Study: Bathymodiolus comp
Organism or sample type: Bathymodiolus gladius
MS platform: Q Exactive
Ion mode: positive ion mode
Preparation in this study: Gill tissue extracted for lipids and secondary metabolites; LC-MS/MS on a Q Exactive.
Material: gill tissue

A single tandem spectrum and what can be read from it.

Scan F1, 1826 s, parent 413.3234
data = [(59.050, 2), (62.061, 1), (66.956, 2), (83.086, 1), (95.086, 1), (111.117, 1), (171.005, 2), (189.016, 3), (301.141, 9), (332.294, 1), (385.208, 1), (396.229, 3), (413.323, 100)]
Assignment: Ion formula probably C22H46NaO5+. This ion alone may not settle the call.
